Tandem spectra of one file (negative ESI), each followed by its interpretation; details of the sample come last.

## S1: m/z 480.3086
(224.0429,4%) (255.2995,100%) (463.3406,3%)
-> Tentative composition C23H47NO7P-. Another ion of the same compound would help confirm this. Much of the strong signal is not assigned to this ion. The spectrum may be mixed. Eluted at 92.8 min. Energy setting: 35.

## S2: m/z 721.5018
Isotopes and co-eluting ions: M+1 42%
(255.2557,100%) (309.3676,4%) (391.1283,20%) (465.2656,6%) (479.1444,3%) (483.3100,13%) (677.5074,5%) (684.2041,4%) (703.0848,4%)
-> Tentative composition C38H74O10P-. A better scan would help confirm this. Much of the strong signal is not assigned to this ion. Eluted at 93.0 min. Energy setting: 35.

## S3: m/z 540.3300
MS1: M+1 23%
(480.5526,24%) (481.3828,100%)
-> Tentative composition C25H51NO9P-. A better scan would help confirm this. Much of the strong signal is not assigned to this ion. Eluted at 93.2 min. Energy setting: 35.

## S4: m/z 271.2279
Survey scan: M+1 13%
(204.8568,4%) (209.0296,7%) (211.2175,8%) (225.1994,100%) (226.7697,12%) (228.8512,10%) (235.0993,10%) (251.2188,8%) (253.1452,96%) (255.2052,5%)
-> Tentative composition C16H31O3-. Much of the strong signal is not assigned to this ion. Eluted at 93.2 min. Energy setting: 35.

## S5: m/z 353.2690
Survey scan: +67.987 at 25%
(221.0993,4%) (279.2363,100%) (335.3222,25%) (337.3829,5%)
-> Tentative composition C21H37O4-. Much of the strong signal is not assigned to this ion. Eluted at 93.3 min. Energy setting: 35.

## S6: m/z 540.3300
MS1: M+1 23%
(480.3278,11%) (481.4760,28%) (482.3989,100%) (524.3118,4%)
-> Tentative composition C25H51NO9P-. A better scan would help confirm this. Much of the strong signal is not assigned to this ion. Eluted at 93.3 min. Energy setting: 35.

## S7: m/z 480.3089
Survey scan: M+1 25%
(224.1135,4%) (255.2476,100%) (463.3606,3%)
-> Tentative composition C23H47NO7P-. A better scan would help confirm this. Much of the strong signal is not assigned to this ion. Eluted at 93.3 min. Energy setting: 35.

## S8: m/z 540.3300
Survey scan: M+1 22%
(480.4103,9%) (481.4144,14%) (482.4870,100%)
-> Tentative composition C25H51NO9P-. Much of the strong signal is not assigned to this ion. Eluted at 93.4 min. Energy setting: 35.

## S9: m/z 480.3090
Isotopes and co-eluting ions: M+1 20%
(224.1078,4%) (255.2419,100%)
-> Tentative composition C25H42N3O6-. A better scan would help confirm this. Eluted at 93.4 min. Energy setting: 35.

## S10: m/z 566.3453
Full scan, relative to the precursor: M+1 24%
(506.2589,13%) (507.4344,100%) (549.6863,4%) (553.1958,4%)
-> Tentative composition C27H53NO9P-. A better scan would help confirm this. Much of the strong signal is not assigned to this ion. Eluted at 93.6 min. Energy setting: 35.

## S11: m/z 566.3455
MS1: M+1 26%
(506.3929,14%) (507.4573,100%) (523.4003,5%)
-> Tentative composition C27H53NO9P-. A better scan would help confirm this. Much of the strong signal is not assigned to this ion. Eluted at 93.6 min. Energy setting: 35.

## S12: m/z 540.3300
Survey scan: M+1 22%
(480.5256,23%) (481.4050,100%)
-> Tentative composition C25H51NO9P-. A better scan would help confirm this. Much of the strong signal is not assigned to this ion. Eluted at 93.7 min. Energy setting: 35.

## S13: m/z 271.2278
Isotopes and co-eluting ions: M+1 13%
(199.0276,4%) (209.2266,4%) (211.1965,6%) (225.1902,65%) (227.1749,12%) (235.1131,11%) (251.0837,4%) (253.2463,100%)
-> Tentative composition C16H31O3-. Much of the strong signal is not assigned to this ion. Eluted at 93.8 min. Energy setting: 35.

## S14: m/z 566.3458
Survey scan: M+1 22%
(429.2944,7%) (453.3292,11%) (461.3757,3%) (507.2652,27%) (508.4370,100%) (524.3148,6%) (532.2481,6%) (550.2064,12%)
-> Tentative composition C27H53NO9P-. A better scan would help confirm this. Much of the strong signal is not assigned to this ion. Eluted at 93.9 min. Energy setting: 35.

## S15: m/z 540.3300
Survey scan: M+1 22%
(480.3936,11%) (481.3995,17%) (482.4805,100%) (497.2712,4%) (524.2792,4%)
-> Tentative composition C25H51NO9P-. A better scan would help confirm this. Much of the strong signal is not assigned to this ion. Eluted at 93.9 min. Energy setting: 35.

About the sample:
Listed for the study as a whole: Petroselinum crispum, blank sample
Instrument: LTQ-FT (Thermo Fisher Scientific)
Sample: treatment: cultivation shelf grown; tissue: root; cultivar: Paramount; organism: Petroselinum crispum
Data set: LC-MS analysis of parsley
